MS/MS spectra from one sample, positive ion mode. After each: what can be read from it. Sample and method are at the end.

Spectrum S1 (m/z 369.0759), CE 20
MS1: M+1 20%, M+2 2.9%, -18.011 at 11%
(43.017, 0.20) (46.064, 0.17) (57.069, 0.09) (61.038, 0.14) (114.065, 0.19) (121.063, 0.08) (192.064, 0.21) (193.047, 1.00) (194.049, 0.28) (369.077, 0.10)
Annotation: Ion formula probably C16H17O10+. A better scan would help confirm this. Confidence 0.74. Eluted at 364 s.
Structure candidates for C16H16O10 [M+H]+, most likely first: Cc1cc(=O)oc2c(OC3OC(C(=O)O)C(O)C(O)C3O)c(O)ccc12: 6% | O=C(O)C1OC(Oc2ccc3cc(CO)oc(=O)c3c2)C(O)C(O)C1O: 4% | none of these: 90%
Peaks: 369.077 precursor | 193.047 C10H9O4+ | 121.063 C8H9O+ | 57.069 C4H9+ | 43.017 C2H3O+

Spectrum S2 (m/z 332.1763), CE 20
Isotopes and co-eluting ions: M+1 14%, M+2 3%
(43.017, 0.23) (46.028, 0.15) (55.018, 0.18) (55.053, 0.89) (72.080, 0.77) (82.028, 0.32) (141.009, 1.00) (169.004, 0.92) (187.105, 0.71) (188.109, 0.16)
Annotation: Likely formula C14H25N3O6 ([M+H]+, ion C14H26N3O6+). Confidence 0.90. Eluted at 361 s.
Peaks: 187.105 C8H15N2O3+ | 82.028 C4H4NO+ | 72.080 C4H10N+ | 55.053 C4H7+ | 55.018 C3H3O+ | 46.028 CH4NO+ | 43.017 C2H3O+

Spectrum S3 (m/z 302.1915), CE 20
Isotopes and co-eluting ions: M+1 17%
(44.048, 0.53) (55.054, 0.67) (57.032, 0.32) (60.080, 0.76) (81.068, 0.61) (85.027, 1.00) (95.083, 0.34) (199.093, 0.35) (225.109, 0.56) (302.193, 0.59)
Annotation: Ion formula probably C15H28NO5+. A better scan would help confirm this. Confidence 0.77. Eluted at 358 s.
Peaks: 302.193 precursor | 225.109 C12H17O4+ | 199.093 C10H15O4+ | 95.083 C7H11+ | 85.027 C4H5O2+ | 81.068 C6H9+ | 60.080 C3H10N+ | 57.032 C3H5O+ | 55.054 C4H7+ | 44.048 C2H6N+

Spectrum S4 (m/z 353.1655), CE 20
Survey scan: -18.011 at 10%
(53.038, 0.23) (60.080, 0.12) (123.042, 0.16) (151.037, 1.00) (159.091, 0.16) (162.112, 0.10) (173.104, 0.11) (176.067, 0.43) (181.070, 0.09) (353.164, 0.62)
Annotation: Mass differences fit C6H12O6 to 173.104. Fragments with one fitting formula: 60.080 C3H10N+. Eluted at 363 s.

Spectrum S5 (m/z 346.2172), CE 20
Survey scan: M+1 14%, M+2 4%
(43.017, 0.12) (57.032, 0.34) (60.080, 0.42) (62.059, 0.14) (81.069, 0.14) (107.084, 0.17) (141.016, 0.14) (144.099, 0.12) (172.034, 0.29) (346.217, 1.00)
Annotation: Ion formula probably C17H32NO6+. A better scan would help confirm this. Confidence 0.70. Eluted at 368 s.
Peaks: 346.217 precursor | 141.016 C6H5O4+ | 107.084 C8H11+ | 81.069 C6H9+ | 62.059 C2H8NO+ | 60.080 C3H10N+ | 57.032 C3H5O+ | 43.017 C2H3O+

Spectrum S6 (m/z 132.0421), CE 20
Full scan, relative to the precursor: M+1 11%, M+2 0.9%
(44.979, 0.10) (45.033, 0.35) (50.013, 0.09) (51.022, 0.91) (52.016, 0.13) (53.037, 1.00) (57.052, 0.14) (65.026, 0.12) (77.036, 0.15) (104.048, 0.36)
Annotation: Likely formula C8H5NO ([M+H]+, ion C8H6NO+). A better scan would help confirm this. Confidence 0.73. Eluted at 361 s.
Structure candidates for C8H5NO [M+H]+, most likely first: Benzoyl cyanide, N#CC(=O)c1ccccc1: 24% | 4,5-didehydro-2,3-dihydroisoindol-1-one, O=C1NCc2c#cccc21: 6% | 4-cyanobenzaldehyde, N#Cc1ccc(C=O)cc1: 5% | none of these: 65%
Peaks: 104.048 C7H6N+ | 77.036 C6H5+ | 52.016 C3H2N+ | 51.022 C4H3+

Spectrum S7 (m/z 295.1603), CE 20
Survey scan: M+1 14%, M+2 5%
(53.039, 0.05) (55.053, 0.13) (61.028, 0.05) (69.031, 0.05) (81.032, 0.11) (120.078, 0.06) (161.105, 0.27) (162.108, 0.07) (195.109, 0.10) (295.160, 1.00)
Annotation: Fragments with one fitting formula: 61.028 C2H5O2+, 55.053 C4H7+, 53.039 C4H5+. Eluted at 359 s.

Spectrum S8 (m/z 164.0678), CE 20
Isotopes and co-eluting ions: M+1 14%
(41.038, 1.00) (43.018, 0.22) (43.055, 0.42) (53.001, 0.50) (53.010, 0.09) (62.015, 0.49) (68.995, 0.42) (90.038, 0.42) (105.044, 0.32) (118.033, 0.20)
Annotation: Ion formula probably C9H10NO2+. A better scan would help confirm this. Confidence 0.82. Eluted at 369 s.
Peaks: 53.001 C3HO+ | 43.055 C3H7+ | 43.018 C2H3O+ | 41.038 C3H5+

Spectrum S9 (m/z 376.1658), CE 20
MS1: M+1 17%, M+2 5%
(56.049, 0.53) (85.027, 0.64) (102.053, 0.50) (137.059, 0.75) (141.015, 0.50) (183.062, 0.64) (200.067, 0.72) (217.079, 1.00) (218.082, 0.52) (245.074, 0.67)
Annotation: Tentative formulas, best first: C13H27N3NaO8+, score 0.09. Fragments with one fitting formula: 102.053 C4H8NO2+, 56.049 C3H6N+. Eluted at 362 s.

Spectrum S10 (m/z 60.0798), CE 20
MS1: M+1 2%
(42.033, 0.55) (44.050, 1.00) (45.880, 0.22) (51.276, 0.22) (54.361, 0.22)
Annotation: The ion is C3H10N+. A better scan would help confirm this. Some main peaks are unassigned, so the spectrum may be mixed. Eluted at 370 s.

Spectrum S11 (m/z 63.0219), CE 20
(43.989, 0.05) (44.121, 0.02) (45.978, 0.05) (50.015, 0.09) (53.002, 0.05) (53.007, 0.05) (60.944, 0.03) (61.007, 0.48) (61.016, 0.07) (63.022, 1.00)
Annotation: The ion is C5H3+. May be an in-source fragment. Eluted at 357 s.

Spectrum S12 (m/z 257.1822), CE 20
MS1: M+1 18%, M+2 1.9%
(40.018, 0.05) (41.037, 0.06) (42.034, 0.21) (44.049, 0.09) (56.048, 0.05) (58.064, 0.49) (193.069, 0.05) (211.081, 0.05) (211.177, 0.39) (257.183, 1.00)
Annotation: Ion formula probably C13H25N2O3+. A better scan would help confirm this. Confidence 0.85. Eluted at 362 s.
Peaks: 257.183 precursor | 211.177 C12H23N2O+ | 58.064 C3H8N+ | 56.048 C3H6N+ | 44.049 C2H6N+ | 42.034 C2H4N+ | 41.037 C3H5+ | 40.018 C2H2N+

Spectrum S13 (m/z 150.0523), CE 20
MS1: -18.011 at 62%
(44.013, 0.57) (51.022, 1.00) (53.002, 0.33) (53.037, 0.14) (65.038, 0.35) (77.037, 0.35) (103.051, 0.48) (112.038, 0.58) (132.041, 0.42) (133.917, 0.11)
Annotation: Ion formula probably C8H8NO2+. A better scan would help confirm this. Confidence 0.74. Eluted at 359 s.
Peaks: 112.038 C5H6NO2+ | 77.037 C6H5+ | 65.038 C5H5+ | 53.037 C4H5+ | 53.002 C3HO+ | 51.022 C4H3+ | 44.013 CH2NO+

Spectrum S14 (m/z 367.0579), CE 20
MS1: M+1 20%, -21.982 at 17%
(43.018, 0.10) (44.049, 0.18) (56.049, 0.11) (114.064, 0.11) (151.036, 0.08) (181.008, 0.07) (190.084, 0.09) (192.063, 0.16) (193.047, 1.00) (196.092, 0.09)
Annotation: Fragments with one fitting formula: 56.049 C3H6N+, 44.049 C2H6N+, 43.018 C2H3O+. Eluted at 365 s.

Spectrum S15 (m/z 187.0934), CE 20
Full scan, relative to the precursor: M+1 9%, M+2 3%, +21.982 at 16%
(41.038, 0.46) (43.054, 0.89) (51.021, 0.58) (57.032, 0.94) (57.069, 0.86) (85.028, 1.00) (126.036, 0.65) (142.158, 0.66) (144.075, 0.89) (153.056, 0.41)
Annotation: Ion formula probably C9H15O4+. A better scan would help confirm this. Confidence 0.88. Eluted at 370 s.
Peaks: 85.028 C4H5O2+ | 57.069 C4H9+ | 57.032 C3H5O+ | 51.021 C4H3+ | 43.054 C3H7+ | 41.038 C3H5+

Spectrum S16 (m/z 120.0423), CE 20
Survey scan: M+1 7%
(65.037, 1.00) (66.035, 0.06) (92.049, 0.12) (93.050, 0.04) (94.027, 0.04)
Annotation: Likely formula C7H5NO ([M+H]+, ion C7H6NO+). A better scan would help confirm this. Confidence 0.80. Eluted at 360 s.
Structure candidates, most likely first: Benzoxazole, c1ccc2ocnc2c1 as [M+H]+: 32% | 2-Aminobenzoic acid, Nc1ccccc1C(=O)O as [M+H-H2O]+: 6% | Benzisoxazole, c1ccc2oncc2c1 as [M+H]+: 4% | Anthranil, c1ccc2nocc2c1 as [M+H]+: 3% | none of these: 55%
Peaks: 94.027 C5H4NO+ | 92.049 C6H6N+ | 66.035 C4H4N+ | 65.037 C5H5+

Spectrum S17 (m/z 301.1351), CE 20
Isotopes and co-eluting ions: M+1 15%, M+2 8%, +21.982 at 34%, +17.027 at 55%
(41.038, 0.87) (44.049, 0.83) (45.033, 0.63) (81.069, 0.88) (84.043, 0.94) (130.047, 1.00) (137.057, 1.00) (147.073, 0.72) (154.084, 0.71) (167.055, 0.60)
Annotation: Ion formula probably C13H21N2O6+. A better scan would help confirm this. Confidence 0.70. Eluted at 361 s.
Peaks: 167.055 C5H11O6+ | 154.084 C8H12NO2+ | 84.043 C4H6NO+ | 81.069 C6H9+ | 45.033 C2H5O+ | 44.049 C2H6N+ | 41.038 C3H5+

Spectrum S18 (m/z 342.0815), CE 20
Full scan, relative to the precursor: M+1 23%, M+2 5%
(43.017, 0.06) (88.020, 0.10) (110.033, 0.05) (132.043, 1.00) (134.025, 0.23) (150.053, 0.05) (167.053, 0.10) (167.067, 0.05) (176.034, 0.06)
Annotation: Tentative formulas, best first: C13H17N3O6P+, score 0.24; C9H21NNaO9S+, score 0.23. Fragments with one fitting formula: 43.017 C2H3O+. Eluted at 366 s.

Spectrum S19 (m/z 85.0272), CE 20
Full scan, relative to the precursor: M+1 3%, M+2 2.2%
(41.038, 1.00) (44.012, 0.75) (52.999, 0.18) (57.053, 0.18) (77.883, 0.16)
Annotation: The ion is C4H5O2+. May be an in-source fragment. Some main peaks are unassigned, so the spectrum may be mixed. Eluted at 360 s.

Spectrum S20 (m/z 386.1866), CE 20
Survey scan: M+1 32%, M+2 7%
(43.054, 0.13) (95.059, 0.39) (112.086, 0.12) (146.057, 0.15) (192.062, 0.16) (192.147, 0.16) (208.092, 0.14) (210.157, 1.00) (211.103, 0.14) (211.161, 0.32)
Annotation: Likely formula C17H27N3O7 ([M+H]+, ion C17H28N3O7+). Likely class: Organooxygen compounds. A better scan would help confirm this. Confidence 0.72. Eluted at 369 s.
Structure candidates for C17H27N3O7 [M+H]+, most likely first: CCCCCC(=O)NCCc1cncn1C1OC(C(=O)O)C(O)C(O)C1O (in silico): 15% | none of these: 85%
Peaks: 210.157 C11H20N3O+ | 208.092 C6H14N3O5+ | 192.147 C11H18N3+ | 192.062 C5H10N3O5+ | 112.086 C5H10N3+ | 95.059 C5H7N2+ | 43.054 C3H7+

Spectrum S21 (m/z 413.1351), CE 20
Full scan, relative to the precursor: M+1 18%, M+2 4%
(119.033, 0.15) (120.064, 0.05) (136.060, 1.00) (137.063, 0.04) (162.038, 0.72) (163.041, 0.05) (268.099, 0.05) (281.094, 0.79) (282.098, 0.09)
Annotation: Likely N6-Threonylcarbamoyladenosine, CC(O)C(NC(=O)Nc1ncnc2c1ncn2C1OC(CO)C(O)C1O)C(=O)O (C15H20N6O8, [M+H]+). Likely class: Purine nucleosides. Confidence 0.75. Eluted at 365 s.
Structure candidates for C15H20N6O8 [M+H]+, most likely first: N6-Threonylcarbamoyladenosine, CC(O)C(NC(=O)Nc1ncnc2c1ncn2C1OC(CO)C(O)C1O)C(=O)O: 75% | none of these: 25%
Peaks: 281.094 C9H17N2O8+ | 268.099 C9H18NO8+

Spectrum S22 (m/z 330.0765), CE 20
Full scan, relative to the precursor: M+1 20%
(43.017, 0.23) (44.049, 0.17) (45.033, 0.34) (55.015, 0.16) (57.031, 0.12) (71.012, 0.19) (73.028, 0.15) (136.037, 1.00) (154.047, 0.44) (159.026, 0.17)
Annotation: Likely formula C13H15NO9 ([M+H]+, ion C13H16NO9+). Likely class: Organooxygen compounds. A better scan would help confirm this. Confidence 0.90. Eluted at 358 s.
Peaks: 159.026 C6H7O5+ | 136.037 C7H6NO2+ | 73.028 C3H5O2+ | 71.012 C3H3O2+ | 57.031 C3H5O+ | 45.033 C2H5O+ | 44.049 C2H6N+ | 43.017 C2H3O+

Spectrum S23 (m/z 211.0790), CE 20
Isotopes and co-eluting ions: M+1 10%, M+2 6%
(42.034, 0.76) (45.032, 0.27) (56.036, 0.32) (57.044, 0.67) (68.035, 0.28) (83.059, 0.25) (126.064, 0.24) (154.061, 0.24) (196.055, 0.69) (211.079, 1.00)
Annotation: Tentatively 1,3,7-trimethyluric acid, Cn1c(=O)c2c(nc(O)n2C)n(C)c1=O (C8H10N4O3, [M+H]+). A better scan would help confirm this. Confidence 0.51. Eluted at 368 s.
Structure candidates for C8H10N4O3 [M+H]+, most likely first: 1,3,7-trimethyluric acid, Cn1c(=O)c2c(nc(O)n2C)n(C)c1=O: 51% | 1,3,9-trimethyluric acid, Cn1c(=O)c2[nH]c(=O)n(C)c2n(C)c1=O: 21% | 1,7,9-trimethyl-3H-purine-2,6,8-trione, Cn1c(=O)[nH]c2c(c1=O)n(C)c(=O)n2C: 3% | none of these: 25%
Peaks: 211.079 precursor | 154.061 C6H8N3O2+ | 126.064 C5H8N3O+ | 83.059 C4H7N2+ | 57.044 C2H5N2+ | 45.032 C2H5O+ | 42.034 C2H4N+

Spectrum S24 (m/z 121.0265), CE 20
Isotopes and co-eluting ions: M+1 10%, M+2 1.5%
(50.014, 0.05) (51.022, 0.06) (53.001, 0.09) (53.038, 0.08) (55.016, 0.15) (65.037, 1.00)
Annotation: Likely formula C7H4O2 ([M+H]+, ion C7H5O2+). Confidence 0.72. Eluted at 367 s.
Structure candidates, most likely first: cyclopenta[b]furan-4-one, O=C1C=Cc2occc21 as [M+H]+: 22% | 4-Hydroxybenzoic acid, O=C(O)c1ccc(O)cc1 as [M+H-H2O]+: 8% | O=C1C=Cc2cocc21 as [M+H]+ (in silico): 5% | bicyclo[4.1.0]hepta-1(6),3-diene-2,5-dione, O=C1C=CC(=O)C2=C1C2 as [M+H]+: 4% | 8-oxabicyclo[3.2.1]octa-1(7),3,5-trien-2-one, O=c1ccc2ccc1o2 as [M+H]+: 4% | none of these: 57%
Peaks: 65.037 C5H5+ | 55.016 C3H3O+ | 53.001 C3HO+ | 51.022 C4H3+

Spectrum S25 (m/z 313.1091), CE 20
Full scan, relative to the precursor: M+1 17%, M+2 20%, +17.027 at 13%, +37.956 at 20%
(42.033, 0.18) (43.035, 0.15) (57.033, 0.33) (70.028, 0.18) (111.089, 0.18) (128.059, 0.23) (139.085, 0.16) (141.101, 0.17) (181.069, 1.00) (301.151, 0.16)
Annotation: Mass differences fit C5H8O4 to 181.069. Fragments with one fitting formula: 70.028 C3H4NO+, 57.033 C3H5O+, 42.033 C2H4N+. Eluted at 365 s.

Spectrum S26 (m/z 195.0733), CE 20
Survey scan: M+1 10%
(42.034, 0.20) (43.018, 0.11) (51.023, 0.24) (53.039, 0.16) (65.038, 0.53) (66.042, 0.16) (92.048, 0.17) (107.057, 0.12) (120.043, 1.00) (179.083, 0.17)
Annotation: Tentatively 4-Aminohippuric acid, Nc1ccc(C(=O)NCC(=O)O)cc1 (C9H10N2O3, [M+H]+). A better scan would help confirm this. Confidence 0.57. Eluted at 359 s.
Structure candidates for C9H10N2O3 [M+H]+, most likely first: 4-Aminohippuric acid, Nc1ccc(C(=O)NCC(=O)O)cc1: 57% | 4-pyridylacetylglycine, O=C(O)CNC(=O)Cc1ccncc1: 3% | none of these: 40%
Peaks: 120.043 C7H6NO+ | 92.048 C6H6N+ | 65.038 C5H5+ | 53.039 C4H5+ | 51.023 C4H3+ | 43.018 C2H3O+ | 42.034 C2H4N+

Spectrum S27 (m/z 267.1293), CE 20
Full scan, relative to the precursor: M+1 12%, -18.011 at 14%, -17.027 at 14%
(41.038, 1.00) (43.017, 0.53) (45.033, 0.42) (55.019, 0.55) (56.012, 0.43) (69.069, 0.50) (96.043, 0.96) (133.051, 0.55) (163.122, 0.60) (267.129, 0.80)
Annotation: Tentative formulas, best first: C13H19N2O4+, score 0.57. If right, neutral C13H18N2O4, [M+H]+. Assuming C13H19N2O4+: main product ions: 163.122 C10H15N2+, 96.043 C5H6NO+, 69.069 C5H9+, 56.012 C2H2NO+, 55.019 C3H3O+, 45.033 C2H5O+, 43.017 C2H3O+, 41.038 C3H5+. Eluted at 361 s.

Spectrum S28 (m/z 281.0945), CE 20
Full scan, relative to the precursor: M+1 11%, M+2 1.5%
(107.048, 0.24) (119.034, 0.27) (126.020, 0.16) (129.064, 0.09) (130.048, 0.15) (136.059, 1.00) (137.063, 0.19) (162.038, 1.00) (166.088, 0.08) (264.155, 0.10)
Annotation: Likely formula C10H12N6O4 ([M+H]+, ion C10H13N6O4+). A better scan would help confirm this. Confidence 0.71. Eluted at 363 s.
Structure candidates for C10H12N6O4 [M+H]+, most likely first: 3-hydroxy-2-(7H-purin-6-ylcarbamoylamino)butanoic acid, CC(O)C(NC(=O)Nc1ncnc2nc[nH]c12)C(=O)O: 13% | 5-(6-aminopurin-9-yl)-3,4-dihydroxyoxolane-2-carboxamide, NC(=O)C1OC(n2cnc3c(N)ncnc32)C(O)C1O: 4% | none of these: 83%
Peaks: 136.059 C4H10NO4+ | 130.048 C5H8NO3+ | 129.064 C5H9N2O2+

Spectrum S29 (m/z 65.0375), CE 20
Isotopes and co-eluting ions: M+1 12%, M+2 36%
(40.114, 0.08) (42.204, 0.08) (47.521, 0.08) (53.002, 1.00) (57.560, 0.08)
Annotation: The ion is C5H5+. May be an in-source fragment. Some main peaks are unassigned, so the spectrum may be mixed. Eluted at 361 s.

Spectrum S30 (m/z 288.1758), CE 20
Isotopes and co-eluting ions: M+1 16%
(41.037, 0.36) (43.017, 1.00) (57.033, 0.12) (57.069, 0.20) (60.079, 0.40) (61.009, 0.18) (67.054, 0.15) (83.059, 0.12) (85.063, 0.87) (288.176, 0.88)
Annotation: Ion formula probably C14H26NO5+. Confidence 0.75. Eluted at 358 s.
Peaks: 288.176 precursor | 85.063 C5H9O+ | 67.054 C5H7+ | 60.079 C3H10N+ | 57.069 C4H9+ | 57.033 C3H5O+ | 43.017 C2H3O+ | 41.037 C3H5+

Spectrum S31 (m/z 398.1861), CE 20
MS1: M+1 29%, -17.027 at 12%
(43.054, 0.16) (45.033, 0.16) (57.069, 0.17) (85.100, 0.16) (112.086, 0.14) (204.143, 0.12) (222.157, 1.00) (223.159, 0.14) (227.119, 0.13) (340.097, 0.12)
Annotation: Mass differences fit C6H8O6 to 222.157. Fragments with one fitting formula: 85.100 C6H13+, 57.069 C4H9+, 45.033 C2H5O+, 43.054 C3H7+. Eluted at 365 s.

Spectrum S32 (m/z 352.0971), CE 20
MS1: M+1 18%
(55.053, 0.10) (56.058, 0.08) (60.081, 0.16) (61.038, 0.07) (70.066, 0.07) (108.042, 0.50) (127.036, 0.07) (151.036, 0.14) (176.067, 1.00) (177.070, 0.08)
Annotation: Mass differences fit C6H8O6 to 176.067. Fragments with one fitting formula: 70.066 C4H8N+, 60.081 C3H10N+, 55.053 C4H7+. Eluted at 370 s.

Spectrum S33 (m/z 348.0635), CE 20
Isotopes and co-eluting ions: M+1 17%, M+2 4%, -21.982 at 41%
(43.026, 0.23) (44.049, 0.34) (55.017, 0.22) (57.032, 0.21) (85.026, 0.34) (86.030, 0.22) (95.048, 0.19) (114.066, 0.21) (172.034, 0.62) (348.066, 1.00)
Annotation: Mass differences fit C6H8O6 to 172.034. Fragments with one fitting formula: 57.032 C3H5O+, 55.017 C3H3O+, 44.049 C2H6N+. Eluted at 368 s.

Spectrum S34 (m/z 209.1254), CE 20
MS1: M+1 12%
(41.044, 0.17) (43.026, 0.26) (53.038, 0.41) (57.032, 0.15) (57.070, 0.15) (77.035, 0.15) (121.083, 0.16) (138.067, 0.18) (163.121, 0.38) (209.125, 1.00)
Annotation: Ion formula probably C11H17N2O2+. A better scan would help confirm this. Confidence 0.87. Eluted at 365 s.
Peaks: 163.121 C10H15N2+ | 57.070 C4H9+ | 57.032 C3H5O+ | 53.038 C4H5+

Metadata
Species: Homo sapiens
Instrument: Bruker TIMS tof MS
Preparation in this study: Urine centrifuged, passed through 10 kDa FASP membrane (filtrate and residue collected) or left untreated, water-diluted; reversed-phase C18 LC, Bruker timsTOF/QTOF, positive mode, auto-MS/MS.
Extract: untreated raw urine
Material: urine
This injection: factor: Metabolite peak Area; sample source: Urine; chromatography: Reversed phase; Bruker Intensity Solo 1.8 C18-2 (2.1 × 100 mm 1.8 μm 90 Å)
Dataset: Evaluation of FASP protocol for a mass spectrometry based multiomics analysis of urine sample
